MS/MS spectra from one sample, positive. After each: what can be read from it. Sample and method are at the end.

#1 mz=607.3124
large: 180.1018 [C10H14NO2+]. medium: 124.0757 [C7H10NO+], 303.1698 [C17H23N2O3+]. small: 181.1050.
Annotation: Best ion formula, uncertain: C33H43N4O7+. Class: Tetrapyrroles and derivatives. Confidence 0.89. It comes off at 246 s.

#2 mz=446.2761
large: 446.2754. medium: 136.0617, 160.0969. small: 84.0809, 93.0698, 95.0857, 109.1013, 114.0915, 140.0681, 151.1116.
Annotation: Small ions: 160.0969 C7H14NO3+, 151.1116 C10H15O+, 136.0617 C5H6N5+, 114.0915 C6H12NO+, 109.1013 C8H13+, 95.0857 C7H11+, 93.0698 C7H9+, 84.0809 C5H10N+. It comes off at 246 s.

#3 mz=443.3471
large: 257.2220 [C14H29N2O2+]. medium: 84.0809 [C5H10N+], 130.0863 [C6H12NO2+], 315.2269 [C16H31N2O4+], 443.3474 [precursor]. small: 128.1433 [C8H18N+], 177.0546 [C10H9O3+], 196.2057 [C13H26N+], 212.2007 [C13H26NO+], 258.2253.
Annotation: Likely formula C24H46N2O5 ([M+H]+, ion C24H47N2O5+). This scan alone may not settle the call. Confidence 0.73. It comes off at 246 s.

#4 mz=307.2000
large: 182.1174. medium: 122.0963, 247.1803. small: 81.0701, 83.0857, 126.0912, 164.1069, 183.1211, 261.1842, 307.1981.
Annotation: Tentative formulas, best first: C17H27N2O3+ 0.17. Neutral losses: C2H4O2 to 247.1803. Small ions: 164.1069 C10H14NO+, 126.0912 C7H12NO+, 122.0963 C8H12N+, 83.0857 C6H11+. It comes off at 247 s.

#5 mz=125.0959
large: 55.0547 [C4H7+], 84.9597, 125.0960 [precursor]. medium: 69.0701 [C5H9+], 79.0544 [C6H7+], 81.0700 [C6H9+], 83.0492 [C5H7O+], 97.1011 [C7H13+], 102.9702, 107.0854 [C8H11+].
Annotation: Likely formula C8H12O ([M+H]+, ion C8H13O+). Confidence 0.79. It comes off at 247 s.

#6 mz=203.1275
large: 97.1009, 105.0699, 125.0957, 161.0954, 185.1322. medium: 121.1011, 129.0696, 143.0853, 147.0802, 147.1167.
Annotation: Best ion formula, uncertain: C10H19O4+. It comes off at 248 s.

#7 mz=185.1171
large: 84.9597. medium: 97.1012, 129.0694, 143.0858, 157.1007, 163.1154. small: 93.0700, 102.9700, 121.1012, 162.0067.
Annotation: Ion formula C10H17O3+; adduct and structure open. This scan alone may not settle the call. Some main peaks are unassigned, so the spectrum may be mixed. It comes off at 248 s.

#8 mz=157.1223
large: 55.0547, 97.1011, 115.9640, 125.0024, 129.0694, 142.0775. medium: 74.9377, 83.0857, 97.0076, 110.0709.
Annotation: Best ion formula, uncertain: C9H17O2+. Some main peaks are unassigned, so the spectrum may be mixed. It comes off at 249 s.

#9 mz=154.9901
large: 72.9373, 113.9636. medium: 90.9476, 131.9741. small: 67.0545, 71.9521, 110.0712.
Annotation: Reads as inorganic or metal-containing ion. Confidence 0.80. It comes off at 249 s.

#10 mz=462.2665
large: 126.0219 [C2H8NO3S+], 337.2519 [C24H33O+], 462.2675 [precursor]. medium: 159.1169 [C12H15+], 208.0637 [C7H14NO4S+], 209.1323 [C16H17+], 213.1638 [C16H21+], 227.1430 [C16H19O+], 227.1787 [C17H23+], 319.2420 [C24H31+].
Annotation: Best ion formula, uncertain: C26H40NO4S+. Confidence 0.64. It comes off at 250 s.

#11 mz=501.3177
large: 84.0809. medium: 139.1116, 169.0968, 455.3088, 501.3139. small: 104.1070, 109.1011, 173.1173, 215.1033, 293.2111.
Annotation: Tentative formulas, best first: C25H45N2O8+ 0.51. The first would be C25H44N2O8 as [M+H]+. If C25H45N2O8+: fragment formulas: 293.2111 C18H29O3+, 215.1033 C9H15N2O4+, 173.1173 C9H17O3+, 169.0968 C8H13N2O2+, 139.1116 C9H15O+, 109.1011 C8H13+, 104.1070 C5H14NO+, 84.0809 C5H10N+. It comes off at 250 s.

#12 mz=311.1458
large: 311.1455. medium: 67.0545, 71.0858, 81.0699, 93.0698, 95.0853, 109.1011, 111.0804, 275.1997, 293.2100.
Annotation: Small ions: 111.0804 C7H11O+, 109.1011 C8H13+, 95.0853 C7H11+, 93.0698 C7H9+, 81.0699 C6H9+, 71.0858 C5H11+, 67.0545 C5H7+. It comes off at 251 s.

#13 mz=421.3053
large: 421.3065 [precursor]. medium: 84.0809 [C5H10N+], 95.0853 [C7H11+], 109.1008 [C8H13+], 292.2270 [C18H30NO2+], 360.2895 [C23H38NO2+], 376.2863. small: 81.0702 [C6H9+], 91.0542 [C7H7+], 121.1010 [C9H13+].
Annotation: Best ion formula, uncertain: C24H41N2O4+. Confidence 0.78. It comes off at 251 s.

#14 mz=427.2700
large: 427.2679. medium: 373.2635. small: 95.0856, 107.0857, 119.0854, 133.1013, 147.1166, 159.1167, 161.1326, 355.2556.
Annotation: Small ions: 161.1326 C12H17+, 159.1167 C12H15+, 147.1166 C11H15+, 133.1013 C10H13+, 119.0854 C9H11+, 107.0857 C8H11+, 95.0856 C7H11+. It comes off at 252 s.

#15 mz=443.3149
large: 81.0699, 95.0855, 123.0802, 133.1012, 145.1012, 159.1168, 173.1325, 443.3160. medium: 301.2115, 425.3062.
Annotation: Small ions: 173.1325 C13H17+, 159.1168 C12H15+, 145.1012 C11H13+, 133.1012 C10H13+, 123.0802 C8H11O+, 95.0855 C7H11+, 81.0699 C6H9+. It comes off at 252 s.

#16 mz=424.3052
large: 371.2577 [C24H35O3+]. medium: 335.2366 [C24H31O+], 353.2471 [C24H33O2+], 372.2613. small: 159.1167 [C12H15+], 173.1322 [C13H17+], 354.2504, 424.3088 [precursor].
Annotation: [M+NH4]+ of C24H38O5; probably 3-Dehydrocholic acid, CC(CCC(=O)O)C1CCC2C3C(O)CC4CC(=O)CCC4(C)C3CC(O)C12C or a near isomer. Confidence 0.88. It comes off at 253 s.
Structure candidates for C24H38O5 [M+NH4]+, most likely first: 3-Dehydrocholic acid, CC(CCC(=O)O)C1CCC2C3C(O)CC4CC(=O)CCC4(C)C3CC(O)C12C 0.39 | not listed 0.61

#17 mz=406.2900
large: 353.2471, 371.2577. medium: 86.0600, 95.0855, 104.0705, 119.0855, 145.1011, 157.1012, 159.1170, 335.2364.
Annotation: Small ions: 159.1170 C12H15+, 157.1012 C12H13+, 145.1011 C11H13+, 119.0855 C9H11+, 104.0705 C4H10NO2+, 95.0855 C7H11+, 86.0600 C4H8NO+. It comes off at 253 s.

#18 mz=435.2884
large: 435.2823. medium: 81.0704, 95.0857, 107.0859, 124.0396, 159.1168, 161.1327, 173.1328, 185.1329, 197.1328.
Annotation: Small ions: 173.1328 C13H17+, 161.1327 C12H17+, 159.1168 C12H15+, 124.0396 C6H6NO2+, 107.0859 C8H11+, 95.0857 C7H11+, 81.0704 C6H9+. It comes off at 253 s.

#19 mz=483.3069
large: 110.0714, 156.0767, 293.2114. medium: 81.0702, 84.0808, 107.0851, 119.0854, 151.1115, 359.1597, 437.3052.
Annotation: Tentative formulas, best first: C26H39N6O3+ 0.21. Small ions: 156.0767 C6H10N3O2+, 151.1115 C10H15O+, 119.0854 C9H11+, 110.0714 C5H8N3+, 107.0851 C8H11+, 84.0808 C5H10N+, 81.0702 C6H9+. It comes off at 253 s.

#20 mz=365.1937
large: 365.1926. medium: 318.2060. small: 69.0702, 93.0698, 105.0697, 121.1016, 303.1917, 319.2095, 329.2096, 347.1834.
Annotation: Neutral losses: H2O to 347.1834. Small ions: 121.1016 C9H13+, 105.0697 C8H9+, 93.0698 C7H9+, 69.0702 C5H9+. It comes off at 254 s.

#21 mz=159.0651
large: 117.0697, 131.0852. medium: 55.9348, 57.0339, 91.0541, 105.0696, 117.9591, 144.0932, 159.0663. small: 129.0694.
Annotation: Best ion formula, uncertain: C7H11O4+. This scan alone may not settle the call. It comes off at 254 s.

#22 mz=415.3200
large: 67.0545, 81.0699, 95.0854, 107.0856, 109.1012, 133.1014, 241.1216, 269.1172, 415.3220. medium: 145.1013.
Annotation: Small ions: 145.1013 C11H13+, 133.1014 C10H13+, 109.1012 C8H13+, 107.0856 C8H11+, 95.0854 C7H11+, 81.0699 C6H9+, 67.0545 C5H7+. It comes off at 255 s.

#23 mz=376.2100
large: 312.1949 [C20H26NO2+]. medium: 67.0546 [C5H7+], 81.0700 [C6H9+], 93.0698 [C7H9+], 95.0853 [C7H11+], 134.0598 [C8H8NO+], 295.1684 [C20H23O2+], 313.1765, 330.2073 [C20H28NO3+], 376.2106 [precursor].
Annotation: Best ion formula, uncertain: C21H30NO5+. Confidence 0.79. It comes off at 255 s.

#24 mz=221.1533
large: 161.1324 [C12H17+], 178.0458, 221.1533 [precursor]. medium: 93.0697 [C7H9+], 105.0700 [C8H9+], 119.0852 [C9H11+], 175.1481 [C13H19+], 185.1321 [C14H17+], 187.0515, 203.1431 [C14H19O+].
Annotation: Ion formula C14H21O2+; adduct and structure open. Confidence 1.00. It comes off at 255 s.

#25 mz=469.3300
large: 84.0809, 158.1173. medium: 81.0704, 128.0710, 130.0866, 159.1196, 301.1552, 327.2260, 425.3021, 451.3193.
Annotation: Tentative formulas, best first: C22H49N2O6S+ 0.19. Neutral losses: H2O to 451.3193. Small ions: 158.1173 C8H16NO2+, 130.0866 C6H12NO2+, 128.0710 C6H10NO2+, 84.0809 C5H10N+, 81.0704 C6H9+. It comes off at 255 s.

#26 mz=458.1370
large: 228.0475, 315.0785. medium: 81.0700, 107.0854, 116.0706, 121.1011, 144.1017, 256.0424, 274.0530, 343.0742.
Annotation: Tentative formulas, best first: C22H24N3O6S+ 0.63. The first would be C22H23N3O6S as [M+H]+. If C22H24N3O6S+: main product ions: 343.0742 C17H15N2O4S+, 315.0785 C16H15N2O3S+, 274.0530 C14H12NO3S+, 256.0424 C14H10NO2S+, 228.0475 C13H10NOS+, 144.1017 C7H14NO2+, 121.1011 C9H13+, 116.0706 C5H10NO2+, 107.0854 C8H11+, 81.0700 C6H9+. It comes off at 256 s.

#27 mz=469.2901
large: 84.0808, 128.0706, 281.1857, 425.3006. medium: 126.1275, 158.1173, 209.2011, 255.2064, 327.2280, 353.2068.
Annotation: Tentative formulas, best first: C24H41N2O7+ 0.54. If C24H41N2O7+: assigned ions: 425.3006 C23H41N2O5+, 353.2068 C18H29N2O5+, 327.2280 C17H31N2O4+, 281.1857 C15H25N2O3+, 255.2064 C14H27N2O2+, 209.2011 C13H25N2+, 158.1173 C8H16NO2+, 128.0706 C6H10NO2+, 126.1275 C8H16N+, 84.0808 C5H10N+. Neutral losses: CO2 to 425.3006. It comes off at 257 s.

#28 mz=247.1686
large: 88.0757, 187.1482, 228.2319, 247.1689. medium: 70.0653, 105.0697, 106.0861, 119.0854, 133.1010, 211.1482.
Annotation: Neutral losses: 2 H2O to 211.1482, C2H4O2 to 187.1482. Small ions: 133.1010 C10H13+, 119.0854 C9H11+, 105.0697 C8H9+, 70.0653 C4H8N+. It comes off at 257 s.

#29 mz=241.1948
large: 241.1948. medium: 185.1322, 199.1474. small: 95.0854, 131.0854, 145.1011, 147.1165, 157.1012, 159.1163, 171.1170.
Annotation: Neutral losses: C3H6 to 199.1474, C4H8 to 185.1322. Small ions: 171.1170 C13H15+, 159.1163 C12H15+, 157.1012 C12H13+, 147.1165 C11H15+, 145.1011 C11H13+, 131.0854 C10H11+, 95.0854 C7H11+. It comes off at 257 s.

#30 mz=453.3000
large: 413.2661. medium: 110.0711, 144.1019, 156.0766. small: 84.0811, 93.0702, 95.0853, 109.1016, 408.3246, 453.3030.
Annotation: Best ion formula, uncertain: C29H41O4+. This scan alone may not settle the call. It comes off at 258 s.

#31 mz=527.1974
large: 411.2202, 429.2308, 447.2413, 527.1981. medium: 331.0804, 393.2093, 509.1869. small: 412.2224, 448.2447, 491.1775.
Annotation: Neutral losses: H2O to 509.1869, SO3 to 447.2413. It comes off at 258 s.

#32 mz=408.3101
large: 355.2629 [C24H35O2+]. medium: 81.0699 [C6H9+], 105.0697 [C8H9+], 119.0855 [C9H11+], 133.1010 [C10H13+], 145.1011 [C11H13+], 159.1167 [C12H15+], 356.2661, 373.2747 [C24H37O3+]. small: 107.0854 [C8H11+].
Annotation: [M+NH4]+ of C24H38O4; a weak lead is 7alpha-hydroxy-3-oxo-5beta-cholan-24-oate, CC(CCC(=O)O)C1CCC2C3C(O)CC4CC(=O)CCC4(C)C3CCC12C or something close to it. Confidence 0.67. It comes off at 259 s.
Structure candidates for C24H38O4 [M+NH4]+, most likely first: Apocholic acid, CC(CCC(=O)O)C1CCC2=C3CCC4CC(O)CCC4(C)C3CC(O)C21C 0.30 | 7alpha-hydroxy-3-oxo-5beta-cholan-24-oate, CC(CCC(=O)O)C1CCC2C3C(O)CC4CC(=O)CCC4(C)C3CCC12C 0.12 | not listed 0.58

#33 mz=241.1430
large: 93.0700 [C7H9+], 111.0438 [C6H7O2+], 131.0854 [C10H11+], 145.1011 [C11H13+], 153.1273 [C10H17O+], 159.1170 [C12H15+], 163.1115 [C11H15O+], 173.1322, 185.1324, 191.1061 [C12H15O2+].
Annotation: Likely formula C13H20O4 ([M+H]+, ion C13H21O4+). Confidence 0.70. It comes off at 260 s.

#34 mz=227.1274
large: 81.0698 [C6H9+], 83.0857 [C6H11+], 95.0853 [C7H11+], 107.0854 [C8H11+], 121.1009 [C9H13+], 135.1168 [C10H15+], 153.1273 [C10H17O+], 163.1481, 180.1747, 181.1222 [C11H17O2+].
Annotation: Ion formula C12H19O4+; adduct and structure open. Confidence 0.99. It comes off at 261 s.

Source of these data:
Source: Mus musculus
MS platform: Q Exactive
Sample metadata: extract: methanol-water (1:1); latitude and longitude as deposited: 42.06 N, 87.67 W; time: post stress; treatment: MV; material: stool; method: C18 reverse phase, positive mode, Q Exactive; sleep: sleep deprivation; strain: C57BL/6N
Project: ONR Primary - Stool
Accession: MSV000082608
